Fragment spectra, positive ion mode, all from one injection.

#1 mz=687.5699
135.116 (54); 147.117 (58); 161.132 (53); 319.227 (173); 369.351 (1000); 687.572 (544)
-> Best ion formula, uncertain: C45H76NaO3+. The call may need more than this one scan. Retention time: 515 s.
Peak formulas, by exact mass: 687.572 C45H76NaO3+ (precursor); 161.132 C12H17+; 147.117 C11H15+

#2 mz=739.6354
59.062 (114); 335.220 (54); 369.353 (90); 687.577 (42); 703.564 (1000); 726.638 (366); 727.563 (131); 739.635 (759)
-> Best ion formula, uncertain: C47H83N2O4+. Another ion of the same compound would help confirm this. Some main peaks are unassigned, so the spectrum may be mixed. Retention time: 516 s.

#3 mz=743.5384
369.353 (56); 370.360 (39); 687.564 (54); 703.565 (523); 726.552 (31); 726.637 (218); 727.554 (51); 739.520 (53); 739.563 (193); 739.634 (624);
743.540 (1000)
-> Best ion formula, uncertain: C47H76KO4+. Another ion of the same compound would help confirm this. Retention time: 516 s.

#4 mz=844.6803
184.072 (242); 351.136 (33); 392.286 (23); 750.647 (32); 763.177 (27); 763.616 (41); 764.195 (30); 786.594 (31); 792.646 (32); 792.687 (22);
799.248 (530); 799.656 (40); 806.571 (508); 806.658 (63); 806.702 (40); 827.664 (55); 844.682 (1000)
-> Best ion formula, uncertain: C48H95NO8P+. Retention time: 517 s.

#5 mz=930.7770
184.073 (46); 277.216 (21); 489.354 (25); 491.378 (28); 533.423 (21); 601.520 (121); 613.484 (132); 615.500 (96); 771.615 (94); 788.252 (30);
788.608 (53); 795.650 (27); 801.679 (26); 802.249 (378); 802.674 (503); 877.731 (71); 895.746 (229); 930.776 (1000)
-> Best ion formula, uncertain: C57H104NO8+. The call may need more than this one scan. Retention time: 519 s.
Peak formulas, by exact mass: 930.776 C57H104NO8+ (precursor); 877.731 C57H97O6+; 801.679 C54H89O4+; 788.608 C47H82NO8+; 771.615 C48H83O7+; 615.500 C39H67O5+; 613.484 C39H65O5+; 601.520 C39H69O4+; 533.423 C33H57O5+; 277.216 C18H29O2+

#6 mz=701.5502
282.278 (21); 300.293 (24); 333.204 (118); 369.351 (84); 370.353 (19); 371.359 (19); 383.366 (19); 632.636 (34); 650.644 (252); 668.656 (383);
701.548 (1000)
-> The ion is C45H74NaO4+. Another ion of the same compound would help confirm this. Retention time: 525 s.

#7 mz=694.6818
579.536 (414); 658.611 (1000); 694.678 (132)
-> Likely inorganic or metal-containing ion. Retention time: 526 s.

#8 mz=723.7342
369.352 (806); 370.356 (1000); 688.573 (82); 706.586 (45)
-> Formula candidates: C46H95N2O3+ (score 0.45, explains 71%). Retention time: 527 s.

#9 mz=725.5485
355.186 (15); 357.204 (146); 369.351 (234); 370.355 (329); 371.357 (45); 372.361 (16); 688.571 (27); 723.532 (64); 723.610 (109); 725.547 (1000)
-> [M+Na]+ of C47H74O4; best candidate, uncertain: CCCCCC(O)C=CC1C(=O)C=CC1CC=CCCCC(=O)OC1CCC2(C)C(=CCC3C2CCC2(C)C(C(C)CCCC(C)C)CCC32)C1. Retention time: 527 s.
Peak formulas, by exact mass: 725.547 C47H74NaO4+ (precursor); 355.186 C20H28NaO4+
Candidates for C47H74O4 [M+Na]+, with the chance of each: 58% CCCCCC(O)C=CC1C(=O)C=CC1CC=CCCCC(=O)OC1CCC2(C)C(=CCC3C2CCC2(C)C(C(C)CCCC(C)C)CCC32)C1; 42% other

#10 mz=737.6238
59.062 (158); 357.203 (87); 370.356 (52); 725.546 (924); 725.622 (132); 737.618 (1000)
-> Best ion formula, uncertain: C47H81N2O4+. Another ion of the same compound would help confirm this. Retention time: 527 s.

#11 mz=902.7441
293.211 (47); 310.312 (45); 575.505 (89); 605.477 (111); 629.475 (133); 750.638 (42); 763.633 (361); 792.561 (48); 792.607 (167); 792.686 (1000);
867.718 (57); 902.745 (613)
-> The ion is C55H100NO8+. Class: Glycerolipids. This scan alone may not settle the call. Retention time: 530 s.
Peak formulas, by exact mass: 902.745 C55H100NO8+ (precursor); 792.686 C52H90NO4+; 629.475 C39H65O6+; 605.477 C37H65O6+; 575.505 C37H67O4+; 310.312 C20H40NO+; 293.211 C18H29O3+

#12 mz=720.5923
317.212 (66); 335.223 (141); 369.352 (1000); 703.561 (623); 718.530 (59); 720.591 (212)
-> [M+NH4]+ of C47H74O4; best candidate, uncertain: CCCCCC(O)C=CC1C(=O)C=CC1CC=CCCCC(=O)OC1CCC2(C)C(=CCC3C2CCC2(C)C(C(C)CCCC(C)C)CCC32)C1. Class: Steroids and steroid derivatives. Retention time: 531 s.
Peak formulas, by exact mass: 720.591 C47H78NO4+ (precursor); 703.561 C47H75O4+; 369.352 C27H45+; 335.223 C20H31O4+; 317.212 C20H29O3+
Candidates for C47H74O4 [M+NH4]+, with the chance of each: 61% CCCCCC(O)C=CC1C(=O)C=CC1CC=CCCCC(=O)OC1CCC2(C)C(=CCC3C2CCC2(C)C(C(C)CCCC(C)C)CCC32)C1; 39% other

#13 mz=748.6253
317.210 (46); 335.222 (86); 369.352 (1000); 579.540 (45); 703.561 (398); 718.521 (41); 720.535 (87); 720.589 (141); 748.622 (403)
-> Neutral losses: C2H4 to 720.589, C2H7N to 703.561. Retention time: 531 s.

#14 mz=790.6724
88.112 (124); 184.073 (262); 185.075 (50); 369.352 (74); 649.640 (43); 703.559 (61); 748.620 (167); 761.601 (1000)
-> Best ion formula, uncertain: C45H93NO7P+. Retention time: 532 s.

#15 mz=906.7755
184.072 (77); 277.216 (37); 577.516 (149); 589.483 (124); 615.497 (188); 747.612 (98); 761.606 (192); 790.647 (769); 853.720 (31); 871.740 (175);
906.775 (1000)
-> Neutral losses: H2O + NH3 to 871.740. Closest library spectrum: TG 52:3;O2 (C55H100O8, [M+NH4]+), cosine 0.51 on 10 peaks; too weak to name it. Retention time: 532 s.

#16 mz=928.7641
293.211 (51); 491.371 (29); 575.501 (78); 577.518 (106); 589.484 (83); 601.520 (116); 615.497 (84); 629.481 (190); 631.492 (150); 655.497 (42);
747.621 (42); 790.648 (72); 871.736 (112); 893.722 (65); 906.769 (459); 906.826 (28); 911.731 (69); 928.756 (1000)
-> Best ion formula, uncertain: C57H102NO8+. Retention time: 532 s.
Peak formulas, by exact mass: 928.756 C57H102NO8+ (precursor); 911.731 C57H99O8+; 893.722 C57H97O7+; 871.736 C55H99O7+; 655.497 C41H67O6+; 631.492 C39H67O6+; 629.481 C39H65O6+; 615.497 C39H67O5+; 601.520 C39H69O4+; 589.484 C37H65O5+; 577.518 C37H69O4+; 575.501 C37H67O4+; 293.211 C18H29O3+

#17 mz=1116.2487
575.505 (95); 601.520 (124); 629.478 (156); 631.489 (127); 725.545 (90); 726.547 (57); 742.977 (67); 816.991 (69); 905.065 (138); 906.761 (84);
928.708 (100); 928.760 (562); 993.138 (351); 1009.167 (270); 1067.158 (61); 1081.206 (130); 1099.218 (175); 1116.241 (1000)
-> Neutral losses: NH3 to 1099.218, H2O + NH3 to 1081.206. Retention time: 533 s.

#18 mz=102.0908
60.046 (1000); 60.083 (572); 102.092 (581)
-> Best ion formula, uncertain: C5H12NO+. Retention time: 534 s.

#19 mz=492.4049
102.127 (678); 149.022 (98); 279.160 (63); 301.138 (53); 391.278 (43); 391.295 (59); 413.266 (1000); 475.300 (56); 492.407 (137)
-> Best ion formula, uncertain: C30H54NO4+. This scan alone may not settle the call. Some main peaks are unassigned, so the spectrum may be mixed. Retention time: 536 s.

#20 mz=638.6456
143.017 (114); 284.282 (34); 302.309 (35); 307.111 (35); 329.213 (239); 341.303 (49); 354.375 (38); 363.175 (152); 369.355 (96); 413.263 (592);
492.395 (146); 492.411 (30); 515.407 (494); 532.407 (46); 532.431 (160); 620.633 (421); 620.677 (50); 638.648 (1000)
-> Best ion formula, uncertain: C41H84NO3+. Retention time: 536 s.

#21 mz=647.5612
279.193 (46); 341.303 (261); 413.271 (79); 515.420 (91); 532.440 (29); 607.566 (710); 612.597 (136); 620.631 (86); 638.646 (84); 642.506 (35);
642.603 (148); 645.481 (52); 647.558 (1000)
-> Best ion formula, uncertain: C39H76NaO5+. Retention time: 537 s.
Peak formulas, by exact mass: 647.558 C39H76NaO5+ (precursor); 341.303 C21H41O3+; 279.193 C15H28NaO3+

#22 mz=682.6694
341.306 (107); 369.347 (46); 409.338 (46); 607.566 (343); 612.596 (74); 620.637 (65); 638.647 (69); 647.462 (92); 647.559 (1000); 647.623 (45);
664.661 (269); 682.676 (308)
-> Best ion formula, uncertain: C43H88NO4+. This scan alone may not settle the call. Some main peaks are unassigned, so the spectrum may be mixed. Retention time: 537 s.

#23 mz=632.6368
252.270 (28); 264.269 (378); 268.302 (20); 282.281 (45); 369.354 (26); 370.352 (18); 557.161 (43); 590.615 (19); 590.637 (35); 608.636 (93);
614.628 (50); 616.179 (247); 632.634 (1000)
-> Best ion formula, uncertain: C42H82NO2+. Retention time: 539 s.
Peak formulas, by exact mass: 632.634 C42H82NO2+ (precursor); 614.628 C42H80NO+; 282.281 C18H36NO+; 268.302 C18H38N+; 264.269 C18H34N+; 252.270 C17H34N+

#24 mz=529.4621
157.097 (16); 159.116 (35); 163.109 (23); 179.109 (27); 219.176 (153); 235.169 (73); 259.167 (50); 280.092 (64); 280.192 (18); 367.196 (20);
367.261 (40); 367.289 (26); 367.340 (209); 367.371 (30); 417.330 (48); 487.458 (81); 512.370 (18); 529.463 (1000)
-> Best ion formula, uncertain: C35H61O3+. Retention time: 542 s.

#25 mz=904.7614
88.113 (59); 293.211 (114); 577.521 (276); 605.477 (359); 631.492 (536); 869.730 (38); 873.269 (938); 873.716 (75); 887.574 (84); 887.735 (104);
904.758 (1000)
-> The ion is C55H102NO8+. Class: Glycerolipids. Retention time: 543 s.
Peak formulas, by exact mass: 904.758 C55H102NO8+ (precursor); 887.735 C55H99O8+; 873.716 C54H97O8+; 869.730 C55H97O7+; 631.492 C39H67O6+; 605.477 C37H65O6+; 577.521 C37H69O4+; 293.211 C18H29O3+

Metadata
Sample metadata: run type: pooled QC
Project: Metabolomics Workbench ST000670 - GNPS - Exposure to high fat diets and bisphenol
